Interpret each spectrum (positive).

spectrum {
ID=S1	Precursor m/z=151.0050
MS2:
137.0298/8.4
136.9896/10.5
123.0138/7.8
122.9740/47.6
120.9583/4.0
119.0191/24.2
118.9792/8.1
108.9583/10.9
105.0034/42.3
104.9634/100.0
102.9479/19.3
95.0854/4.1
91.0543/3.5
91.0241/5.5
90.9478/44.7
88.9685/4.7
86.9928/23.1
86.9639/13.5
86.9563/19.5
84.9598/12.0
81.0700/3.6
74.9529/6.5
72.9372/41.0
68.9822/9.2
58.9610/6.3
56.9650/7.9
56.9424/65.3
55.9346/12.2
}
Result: Reads as inorganic or metal-containing ion. Estimated probability 0.80. It comes off at 8.9 min. CE 60.

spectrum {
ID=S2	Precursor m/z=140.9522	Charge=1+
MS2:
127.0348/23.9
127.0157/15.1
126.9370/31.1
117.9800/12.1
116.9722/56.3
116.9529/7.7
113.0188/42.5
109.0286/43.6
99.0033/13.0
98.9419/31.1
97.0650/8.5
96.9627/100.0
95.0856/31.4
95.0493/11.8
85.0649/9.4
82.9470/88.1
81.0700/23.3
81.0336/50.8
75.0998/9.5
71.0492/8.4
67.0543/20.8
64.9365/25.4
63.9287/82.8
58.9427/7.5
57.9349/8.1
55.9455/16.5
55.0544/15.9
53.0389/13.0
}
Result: Reads as inorganic or metal-containing ion. This scan alone may not settle the call. Estimated probability 0.78. It comes off at 8.9 min. CE 60.

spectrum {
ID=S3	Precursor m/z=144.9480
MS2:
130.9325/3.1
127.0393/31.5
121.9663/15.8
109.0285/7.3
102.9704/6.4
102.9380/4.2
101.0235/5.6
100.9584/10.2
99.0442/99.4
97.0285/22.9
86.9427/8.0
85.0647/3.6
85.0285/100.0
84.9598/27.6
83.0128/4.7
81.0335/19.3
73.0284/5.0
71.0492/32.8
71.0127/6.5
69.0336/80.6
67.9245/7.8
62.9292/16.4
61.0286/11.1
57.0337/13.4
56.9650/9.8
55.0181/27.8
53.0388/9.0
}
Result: Reads as inorganic or metal-containing ion. This scan alone may not settle the call. Estimated probability 0.78. The spectrum may be mixed. It comes off at 8.9 min. CE 60.

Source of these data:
MS platform: Thermo Q Exactive Orbitrap
Study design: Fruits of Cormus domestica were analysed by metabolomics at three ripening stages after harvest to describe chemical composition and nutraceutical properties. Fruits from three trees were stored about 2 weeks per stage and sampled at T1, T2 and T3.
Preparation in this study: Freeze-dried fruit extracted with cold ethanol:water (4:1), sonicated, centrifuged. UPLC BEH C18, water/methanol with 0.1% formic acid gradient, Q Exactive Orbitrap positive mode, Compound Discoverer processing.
This injection: run type: pooled QC; method: positive mode, data-dependent top5 MS2; material: Plant; chromatography: Reversed phase; ACQUITY UPLC BEH C18 (100 x 2.1mm,1.7um)
Data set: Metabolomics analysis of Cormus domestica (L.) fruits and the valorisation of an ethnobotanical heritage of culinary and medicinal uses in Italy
